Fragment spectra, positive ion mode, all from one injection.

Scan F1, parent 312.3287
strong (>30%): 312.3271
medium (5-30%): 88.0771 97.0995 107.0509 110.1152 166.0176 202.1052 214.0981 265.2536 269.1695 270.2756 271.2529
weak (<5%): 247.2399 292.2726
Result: Best ion formula, uncertain: C20H42NO+. This scan alone may not settle the call. RT 665 s.

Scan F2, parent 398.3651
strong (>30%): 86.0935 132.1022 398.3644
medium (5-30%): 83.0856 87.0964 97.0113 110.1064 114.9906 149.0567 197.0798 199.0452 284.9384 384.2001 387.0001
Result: [M+H]+ of C24H47NO3; a weak lead is 4-methyl-2-(octadecanoylamino)pentanoic acid, CCCCCCCCCCCCCCCCCC(=O)NC(CC(C)C)C(=O)O or something close to it. RT 669 s.

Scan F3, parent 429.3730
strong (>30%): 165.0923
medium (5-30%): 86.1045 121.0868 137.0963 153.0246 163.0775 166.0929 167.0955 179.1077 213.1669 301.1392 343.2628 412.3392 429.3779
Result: Best ion formula, uncertain: C29H49O2+. Estimated probability 0.83. RT 670 s.
Annotated peaks: 137.0963: C9H13O+ | 163.0775: C10H11O2+ | 165.0923: C10H13O2+ | 179.1077: C11H15O2+ | 343.2628: C23H35O2+ (C6H14 lost) | 429.3779: C29H49O2+ (precursor)

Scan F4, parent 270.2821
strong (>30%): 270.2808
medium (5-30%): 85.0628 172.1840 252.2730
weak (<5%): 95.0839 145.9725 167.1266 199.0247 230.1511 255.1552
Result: Best ion formula, uncertain: C17H36NO+. This scan alone may not settle the call. RT 670 s.

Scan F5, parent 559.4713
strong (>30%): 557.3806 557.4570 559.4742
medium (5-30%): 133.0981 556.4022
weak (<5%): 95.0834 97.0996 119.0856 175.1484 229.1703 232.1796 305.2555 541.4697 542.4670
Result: Best ion formula, uncertain: C36H63O4+. This scan alone may not settle the call. RT 672 s.

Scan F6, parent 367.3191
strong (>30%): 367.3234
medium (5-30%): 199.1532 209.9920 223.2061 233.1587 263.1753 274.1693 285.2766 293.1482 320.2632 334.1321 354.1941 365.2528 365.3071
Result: Best ion formula, uncertain: C21H44NaO3+. This scan alone may not settle the call. RT 672 s.

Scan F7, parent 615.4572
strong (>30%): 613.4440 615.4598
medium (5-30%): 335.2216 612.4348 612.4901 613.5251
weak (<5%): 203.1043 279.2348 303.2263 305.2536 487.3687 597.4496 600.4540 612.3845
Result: Best ion formula, uncertain: C36H64NaO6+. This scan alone may not settle the call. RT 673 s.

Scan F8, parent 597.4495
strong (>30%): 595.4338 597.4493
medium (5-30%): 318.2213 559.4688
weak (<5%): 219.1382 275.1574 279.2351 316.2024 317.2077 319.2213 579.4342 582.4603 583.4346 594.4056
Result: Best ion formula, uncertain: C38H61O5+. This scan alone may not settle the call. RT 676 s.

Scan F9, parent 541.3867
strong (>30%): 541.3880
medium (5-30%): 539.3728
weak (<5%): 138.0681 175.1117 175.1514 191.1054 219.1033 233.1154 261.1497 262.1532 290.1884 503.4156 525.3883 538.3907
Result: Best ion formula, uncertain: C34H53O5+. This scan alone may not settle the call. RT 677 s.

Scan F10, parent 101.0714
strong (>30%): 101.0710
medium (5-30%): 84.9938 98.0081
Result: Best ion formula, uncertain: C4H9N2O+. RT 681 s.

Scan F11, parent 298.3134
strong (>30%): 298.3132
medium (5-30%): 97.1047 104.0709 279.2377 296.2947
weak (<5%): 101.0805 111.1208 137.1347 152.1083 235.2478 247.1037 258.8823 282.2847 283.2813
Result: Best ion formula, uncertain: C19H40NO+. This scan alone may not settle the call. RT 681 s.

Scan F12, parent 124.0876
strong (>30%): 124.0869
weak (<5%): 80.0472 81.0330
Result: Best ion formula, uncertain: C6H10N3+. This scan alone may not settle the call. Estimated probability 0.74. RT 682 s.
Possible structures for C6H9N3 [M+H]+ (probability): 2-amino-4,6-dimethylpyrimidine, Cc1cc(C)nc(N)n1 (22%) | benzene-1,2,4-triamine, Nc1ccc(N)c(N)c1 (14%) | 2,5-dimethylpyrimidin-4-amine, Cc1ncc(C)c(N)n1 (12%) | something else (52%)

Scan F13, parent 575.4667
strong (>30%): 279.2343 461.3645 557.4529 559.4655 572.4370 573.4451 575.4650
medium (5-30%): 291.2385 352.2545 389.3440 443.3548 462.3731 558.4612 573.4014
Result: Best ion formula, uncertain: C36H63O5+. This scan alone may not settle the call. RT 682 s.

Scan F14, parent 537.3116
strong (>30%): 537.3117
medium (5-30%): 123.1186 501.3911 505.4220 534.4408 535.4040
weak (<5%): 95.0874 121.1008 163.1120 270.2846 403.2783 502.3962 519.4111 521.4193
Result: Fragments with one fitting formula: 123.1186 C9H15+, 95.0874 C7H11+. RT 685 s.

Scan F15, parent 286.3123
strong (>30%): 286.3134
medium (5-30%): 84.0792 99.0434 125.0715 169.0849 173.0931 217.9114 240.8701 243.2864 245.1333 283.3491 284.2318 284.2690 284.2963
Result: Best ion formula, uncertain: C18H40NO+. This scan alone may not settle the call. RT 689 s.

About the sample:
Source: Mus musculus
MS platform: maXis
Preparation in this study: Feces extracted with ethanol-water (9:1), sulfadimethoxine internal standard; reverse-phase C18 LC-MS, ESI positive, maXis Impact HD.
Sample metadata: method: reverse phase C18, ESI positive, maXis Impact HD; treatment: high-fat diet; time: 11 months; genotype: Cd8a knockout; strain: C57Bl/6; extract: ethanol-water (9:1); health: obese, CD8KO; antibiotics: none; material: feces
Project: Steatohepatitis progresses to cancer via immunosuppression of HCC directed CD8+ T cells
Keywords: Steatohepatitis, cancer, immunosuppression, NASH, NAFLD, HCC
